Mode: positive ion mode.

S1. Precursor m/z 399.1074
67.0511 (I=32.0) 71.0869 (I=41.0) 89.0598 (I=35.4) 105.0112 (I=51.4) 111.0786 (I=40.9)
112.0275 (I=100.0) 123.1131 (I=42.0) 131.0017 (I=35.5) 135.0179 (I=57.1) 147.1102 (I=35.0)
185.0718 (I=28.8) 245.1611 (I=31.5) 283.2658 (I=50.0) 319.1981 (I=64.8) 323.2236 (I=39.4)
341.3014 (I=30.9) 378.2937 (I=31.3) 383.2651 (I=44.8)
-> Low-mass fragments fit 89.0598 C4H9O2+. Formula: undetermined. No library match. Retention time: 1701 s.

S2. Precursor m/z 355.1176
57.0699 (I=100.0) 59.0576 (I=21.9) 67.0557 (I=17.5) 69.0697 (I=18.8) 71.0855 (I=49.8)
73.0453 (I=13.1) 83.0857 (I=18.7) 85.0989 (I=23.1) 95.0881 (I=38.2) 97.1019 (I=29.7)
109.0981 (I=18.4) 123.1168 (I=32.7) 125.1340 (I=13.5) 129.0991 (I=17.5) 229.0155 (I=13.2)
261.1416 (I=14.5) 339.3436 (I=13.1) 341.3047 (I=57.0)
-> Best ion formula, uncertain: C20H19O6+. Some main peaks are unassigned, so the spectrum may be mixed. Retention time: 1691 s.

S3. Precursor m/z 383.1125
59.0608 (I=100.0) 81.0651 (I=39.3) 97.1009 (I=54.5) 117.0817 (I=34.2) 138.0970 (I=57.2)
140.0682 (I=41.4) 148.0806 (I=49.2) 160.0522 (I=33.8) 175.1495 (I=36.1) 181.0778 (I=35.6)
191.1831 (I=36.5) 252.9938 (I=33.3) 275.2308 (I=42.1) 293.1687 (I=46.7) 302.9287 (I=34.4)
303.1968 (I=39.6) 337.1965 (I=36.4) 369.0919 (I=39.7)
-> Low-mass fragments fit 97.1009 C7H13+, 59.0608 C2H7N2+. Formula: undetermined. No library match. Retention time: 1703 s.

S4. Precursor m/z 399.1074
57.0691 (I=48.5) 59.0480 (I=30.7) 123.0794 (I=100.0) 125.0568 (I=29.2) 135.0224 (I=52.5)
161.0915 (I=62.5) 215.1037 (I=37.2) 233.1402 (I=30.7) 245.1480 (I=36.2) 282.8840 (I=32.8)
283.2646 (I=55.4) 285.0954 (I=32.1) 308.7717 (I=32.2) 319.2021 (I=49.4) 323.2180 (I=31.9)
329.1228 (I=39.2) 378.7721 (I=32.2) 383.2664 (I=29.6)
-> Best ion formula, uncertain: C21H19O8+. Some main peaks are unassigned, so the spectrum may be mixed. Retention time: 1687 s.

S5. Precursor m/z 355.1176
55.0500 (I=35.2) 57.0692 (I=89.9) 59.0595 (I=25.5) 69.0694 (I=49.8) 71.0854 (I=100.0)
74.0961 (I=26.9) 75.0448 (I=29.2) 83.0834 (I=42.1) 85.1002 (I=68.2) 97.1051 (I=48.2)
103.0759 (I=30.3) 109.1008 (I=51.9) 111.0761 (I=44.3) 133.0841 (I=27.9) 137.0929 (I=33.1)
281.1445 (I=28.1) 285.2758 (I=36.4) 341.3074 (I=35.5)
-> Best ion formula, uncertain: C20H19O6+. Some main peaks are unassigned, so the spectrum may be mixed. Retention time: 1698 s.

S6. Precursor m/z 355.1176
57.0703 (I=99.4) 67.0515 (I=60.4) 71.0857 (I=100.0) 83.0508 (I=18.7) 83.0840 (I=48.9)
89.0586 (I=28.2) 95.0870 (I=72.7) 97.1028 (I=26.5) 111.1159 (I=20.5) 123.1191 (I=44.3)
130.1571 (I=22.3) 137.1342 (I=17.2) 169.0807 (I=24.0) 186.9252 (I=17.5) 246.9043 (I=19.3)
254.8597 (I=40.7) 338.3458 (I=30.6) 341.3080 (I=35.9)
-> Best ion formula, uncertain: C20H19O6+. Some main peaks are unassigned, so the spectrum may be mixed. Retention time: 1719 s.

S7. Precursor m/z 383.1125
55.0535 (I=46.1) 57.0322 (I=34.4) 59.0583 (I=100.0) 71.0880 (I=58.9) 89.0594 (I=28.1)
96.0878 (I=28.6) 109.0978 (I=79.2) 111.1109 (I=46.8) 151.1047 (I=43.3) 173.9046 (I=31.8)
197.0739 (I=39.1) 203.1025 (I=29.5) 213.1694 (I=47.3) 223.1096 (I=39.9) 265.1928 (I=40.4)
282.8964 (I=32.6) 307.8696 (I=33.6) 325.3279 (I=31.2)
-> Low-mass fragments fit 89.0594 C4H9O2+, 55.0535 C4H7+. Formula: undetermined. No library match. Retention time: 1700 s.

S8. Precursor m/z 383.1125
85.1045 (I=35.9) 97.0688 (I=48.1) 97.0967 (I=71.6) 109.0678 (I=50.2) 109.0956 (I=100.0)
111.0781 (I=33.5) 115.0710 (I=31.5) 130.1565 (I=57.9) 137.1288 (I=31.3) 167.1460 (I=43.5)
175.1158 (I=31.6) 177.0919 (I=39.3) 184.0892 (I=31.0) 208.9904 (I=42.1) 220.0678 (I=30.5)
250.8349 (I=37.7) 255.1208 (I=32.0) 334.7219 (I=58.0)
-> Formula: undetermined. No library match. Retention time: 1689 s.

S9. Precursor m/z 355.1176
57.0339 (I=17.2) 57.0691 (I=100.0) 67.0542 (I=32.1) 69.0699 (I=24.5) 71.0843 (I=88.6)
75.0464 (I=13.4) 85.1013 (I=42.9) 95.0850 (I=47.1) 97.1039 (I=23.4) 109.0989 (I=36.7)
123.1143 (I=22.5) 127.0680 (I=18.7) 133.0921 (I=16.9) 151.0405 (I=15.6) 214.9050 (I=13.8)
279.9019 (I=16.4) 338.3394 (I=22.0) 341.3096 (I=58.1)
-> Best ion formula, uncertain: C20H19O6+. Some main peaks are unassigned, so the spectrum may be mixed. Retention time: 1709 s.

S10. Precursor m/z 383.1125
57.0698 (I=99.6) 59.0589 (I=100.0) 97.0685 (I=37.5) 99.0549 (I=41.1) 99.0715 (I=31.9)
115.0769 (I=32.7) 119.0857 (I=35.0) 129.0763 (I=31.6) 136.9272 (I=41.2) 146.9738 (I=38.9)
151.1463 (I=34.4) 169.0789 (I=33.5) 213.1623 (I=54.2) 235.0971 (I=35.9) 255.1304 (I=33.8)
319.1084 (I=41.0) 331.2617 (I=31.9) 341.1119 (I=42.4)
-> Low-mass fragments fit 119.0857 C9H11+, 99.0549 C4H7N2O+, 57.0698 C4H9+. Formula: undetermined. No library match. Retention time: 1682 s.

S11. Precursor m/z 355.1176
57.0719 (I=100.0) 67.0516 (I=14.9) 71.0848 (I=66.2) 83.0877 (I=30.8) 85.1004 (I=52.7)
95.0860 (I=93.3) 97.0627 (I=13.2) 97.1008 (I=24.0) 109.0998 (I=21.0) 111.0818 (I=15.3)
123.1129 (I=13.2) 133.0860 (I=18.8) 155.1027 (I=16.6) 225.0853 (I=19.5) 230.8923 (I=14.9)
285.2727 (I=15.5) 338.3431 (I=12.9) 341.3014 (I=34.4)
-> Low-mass fragments fit 133.0860 C6H13O3+, 97.1008 C7H13+, 95.0860 C7H11+, 85.1004 C6H13+, 71.0848 C5H11+. Formula: undetermined. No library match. Retention time: 1688 s.

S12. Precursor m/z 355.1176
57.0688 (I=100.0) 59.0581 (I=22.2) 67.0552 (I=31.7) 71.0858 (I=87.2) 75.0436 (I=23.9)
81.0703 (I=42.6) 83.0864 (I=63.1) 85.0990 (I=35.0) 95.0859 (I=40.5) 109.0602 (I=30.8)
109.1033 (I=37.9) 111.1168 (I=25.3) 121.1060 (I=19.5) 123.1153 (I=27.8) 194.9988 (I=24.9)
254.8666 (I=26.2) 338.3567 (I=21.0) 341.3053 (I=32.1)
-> Low-mass fragments fit 111.1168 C8H15+, 95.0859 C7H11+, 81.0703 C6H9+, 75.0436 C3H7O2+, 71.0858 C5H11+, 57.0688 C4H9+. Formula: undetermined. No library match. Retention time: 1716 s.

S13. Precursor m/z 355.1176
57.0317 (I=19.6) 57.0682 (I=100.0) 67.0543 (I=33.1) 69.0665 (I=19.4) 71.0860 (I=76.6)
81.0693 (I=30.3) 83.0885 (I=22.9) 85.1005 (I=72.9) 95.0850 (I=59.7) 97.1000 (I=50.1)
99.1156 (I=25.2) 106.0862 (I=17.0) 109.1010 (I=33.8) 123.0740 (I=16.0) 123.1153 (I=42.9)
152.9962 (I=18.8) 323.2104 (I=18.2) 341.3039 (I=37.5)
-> Best ion formula, uncertain: C20H19O6+. Some main peaks are unassigned, so the spectrum may be mixed. Retention time: 1702 s.

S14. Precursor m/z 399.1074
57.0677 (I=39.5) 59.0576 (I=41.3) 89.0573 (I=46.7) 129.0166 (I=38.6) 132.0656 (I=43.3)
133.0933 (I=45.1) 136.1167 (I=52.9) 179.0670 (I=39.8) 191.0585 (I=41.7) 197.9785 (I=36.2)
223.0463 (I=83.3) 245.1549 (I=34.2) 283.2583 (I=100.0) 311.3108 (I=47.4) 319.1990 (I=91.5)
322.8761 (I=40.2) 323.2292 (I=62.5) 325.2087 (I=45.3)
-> Low-mass fragments fit 132.0656 C5H10NO3+. Formula: undetermined. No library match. Retention time: 1718 s.

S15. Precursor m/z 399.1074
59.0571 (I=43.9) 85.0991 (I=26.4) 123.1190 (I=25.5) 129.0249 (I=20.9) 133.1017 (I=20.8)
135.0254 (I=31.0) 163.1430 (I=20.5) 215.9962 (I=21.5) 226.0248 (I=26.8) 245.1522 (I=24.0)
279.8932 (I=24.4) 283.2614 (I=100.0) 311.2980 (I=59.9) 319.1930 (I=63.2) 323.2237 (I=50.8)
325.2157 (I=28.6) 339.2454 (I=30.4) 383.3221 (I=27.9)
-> Low-mass fragments fit 163.1430 C7H19N2O2+, 133.1017 C10H13+. Formula: undetermined. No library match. Retention time: 1708 s.

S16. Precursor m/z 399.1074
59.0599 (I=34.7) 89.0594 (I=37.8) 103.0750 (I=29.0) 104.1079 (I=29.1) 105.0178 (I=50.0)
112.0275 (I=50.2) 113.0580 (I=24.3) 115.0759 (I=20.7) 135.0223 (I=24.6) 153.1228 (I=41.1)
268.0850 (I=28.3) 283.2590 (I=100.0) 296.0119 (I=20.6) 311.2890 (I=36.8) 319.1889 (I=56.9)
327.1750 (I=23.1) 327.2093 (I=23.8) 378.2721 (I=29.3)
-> Low-mass fragments fit 115.0759 C6H11O2+, 105.0178 C3H5O4+, 89.0594 C4H9O2+, 59.0599 C2H7N2+. Formula: undetermined. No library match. Retention time: 1690 s.

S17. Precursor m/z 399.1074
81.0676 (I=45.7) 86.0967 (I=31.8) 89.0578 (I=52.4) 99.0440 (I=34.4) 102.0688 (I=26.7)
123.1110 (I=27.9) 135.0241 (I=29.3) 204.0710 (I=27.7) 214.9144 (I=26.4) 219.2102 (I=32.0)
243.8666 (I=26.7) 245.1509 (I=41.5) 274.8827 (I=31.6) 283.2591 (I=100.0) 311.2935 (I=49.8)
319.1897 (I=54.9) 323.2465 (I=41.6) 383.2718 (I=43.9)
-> Low-mass fragments fit 99.0440 C5H7O2+, 86.0967 C5H12N+. Formula: undetermined. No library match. Retention time: 1697 s.

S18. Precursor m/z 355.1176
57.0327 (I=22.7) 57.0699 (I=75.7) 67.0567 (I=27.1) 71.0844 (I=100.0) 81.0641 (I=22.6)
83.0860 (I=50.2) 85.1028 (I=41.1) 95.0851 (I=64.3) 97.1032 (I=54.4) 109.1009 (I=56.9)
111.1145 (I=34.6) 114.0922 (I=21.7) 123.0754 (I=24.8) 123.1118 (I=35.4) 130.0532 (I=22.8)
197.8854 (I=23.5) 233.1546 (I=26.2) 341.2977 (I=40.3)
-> Low-mass fragments fit 109.1009 C8H13+, 95.0851 C7H11+, 83.0860 C6H11+, 71.0844 C5H11+, 57.0699 C4H9+, 57.0327 C3H5O+. Formula: undetermined. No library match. Retention time: 1695 s.

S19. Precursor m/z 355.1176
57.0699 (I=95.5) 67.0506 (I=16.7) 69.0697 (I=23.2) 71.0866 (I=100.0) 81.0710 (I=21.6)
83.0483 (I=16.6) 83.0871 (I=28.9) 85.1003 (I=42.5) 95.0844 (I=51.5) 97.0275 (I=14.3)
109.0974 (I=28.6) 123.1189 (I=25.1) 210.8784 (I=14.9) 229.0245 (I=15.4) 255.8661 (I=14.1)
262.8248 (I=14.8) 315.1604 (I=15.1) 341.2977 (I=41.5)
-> Best ion formula, uncertain: C20H19O6+. Retention time: 1684 s.

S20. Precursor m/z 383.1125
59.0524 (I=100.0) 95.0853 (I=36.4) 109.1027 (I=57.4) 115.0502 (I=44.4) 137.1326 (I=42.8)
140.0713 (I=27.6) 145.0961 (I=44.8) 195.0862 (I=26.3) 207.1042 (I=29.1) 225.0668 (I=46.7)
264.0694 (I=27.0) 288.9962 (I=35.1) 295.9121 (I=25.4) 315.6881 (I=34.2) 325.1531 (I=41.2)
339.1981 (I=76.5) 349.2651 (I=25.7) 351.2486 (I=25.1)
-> Low-mass fragments fit 145.0961 C6H13N2O2+, 137.1326 C10H17+, 95.0853 C7H11+. Formula: undetermined. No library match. Retention time: 1686 s.

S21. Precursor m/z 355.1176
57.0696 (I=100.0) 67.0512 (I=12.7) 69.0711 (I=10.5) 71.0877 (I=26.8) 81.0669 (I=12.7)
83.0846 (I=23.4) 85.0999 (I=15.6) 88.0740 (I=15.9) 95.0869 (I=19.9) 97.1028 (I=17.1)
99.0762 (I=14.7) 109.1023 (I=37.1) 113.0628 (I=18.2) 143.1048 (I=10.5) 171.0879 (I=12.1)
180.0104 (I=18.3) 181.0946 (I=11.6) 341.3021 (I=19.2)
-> Best ion formula, uncertain: C20H19O6+. Retention time: 1681 s.

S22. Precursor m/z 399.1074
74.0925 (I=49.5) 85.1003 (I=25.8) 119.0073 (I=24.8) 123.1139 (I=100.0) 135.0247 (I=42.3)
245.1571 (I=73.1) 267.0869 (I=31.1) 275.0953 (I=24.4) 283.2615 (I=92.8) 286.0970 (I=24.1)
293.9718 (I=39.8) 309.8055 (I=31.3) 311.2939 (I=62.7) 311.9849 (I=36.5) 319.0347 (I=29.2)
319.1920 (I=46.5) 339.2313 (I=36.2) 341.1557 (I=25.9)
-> Low-mass fragments fit 85.1003 C6H13+. Formula: undetermined. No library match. Retention time: 1683 s.

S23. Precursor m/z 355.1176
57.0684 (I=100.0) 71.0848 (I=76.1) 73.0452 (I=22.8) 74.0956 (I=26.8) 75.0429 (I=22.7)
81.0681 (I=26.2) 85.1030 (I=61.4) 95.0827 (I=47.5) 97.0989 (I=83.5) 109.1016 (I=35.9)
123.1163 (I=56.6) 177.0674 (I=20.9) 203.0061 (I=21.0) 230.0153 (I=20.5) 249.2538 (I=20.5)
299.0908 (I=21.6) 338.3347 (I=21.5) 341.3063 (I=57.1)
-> Low-mass fragments fit 123.1163 C9H15+, 109.1016 C8H13+, 75.0429 C3H7O2+, 74.0956 C4H12N+, 71.0848 C5H11+. Formula: undetermined. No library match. Retention time: 1705 s.

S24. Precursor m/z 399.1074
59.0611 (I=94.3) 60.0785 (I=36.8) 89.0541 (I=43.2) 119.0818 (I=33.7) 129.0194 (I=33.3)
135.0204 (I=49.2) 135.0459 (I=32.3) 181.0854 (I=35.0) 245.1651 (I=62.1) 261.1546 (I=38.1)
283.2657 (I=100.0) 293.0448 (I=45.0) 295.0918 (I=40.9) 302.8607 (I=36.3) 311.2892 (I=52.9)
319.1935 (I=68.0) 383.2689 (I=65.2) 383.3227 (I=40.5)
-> Low-mass fragments fit 59.0611 C2H7N2+. Formula: undetermined. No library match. Retention time: 1704 s.

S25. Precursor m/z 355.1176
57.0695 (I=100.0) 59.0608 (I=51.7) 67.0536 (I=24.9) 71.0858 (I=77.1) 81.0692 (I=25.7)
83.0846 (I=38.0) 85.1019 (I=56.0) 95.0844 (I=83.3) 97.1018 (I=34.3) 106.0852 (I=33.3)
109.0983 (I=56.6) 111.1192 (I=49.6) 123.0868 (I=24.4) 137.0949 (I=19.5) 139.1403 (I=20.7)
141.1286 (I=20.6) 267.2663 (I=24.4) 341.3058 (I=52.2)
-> Best ion formula, uncertain: C20H19O6+. Some main peaks are unassigned, so the spectrum may be mixed. Retention time: 1712 s.

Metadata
Sample origin: Homo sapiens
MS platform: 6520 Quadrupole Time-of-Flight LC/MS
Study design: In vitro metabolism of curcumin by human liver microsomes, analysed by LC-MS to detect curcumin metabolites.
Preparation in this study: Curcumin incubated with human liver microsomes in vitro; analysed by LC-QTOF MS on an Agilent 6520.
Material: human liver microsomes
Setting: in vitro incubation
Treatment: curcumin
Study: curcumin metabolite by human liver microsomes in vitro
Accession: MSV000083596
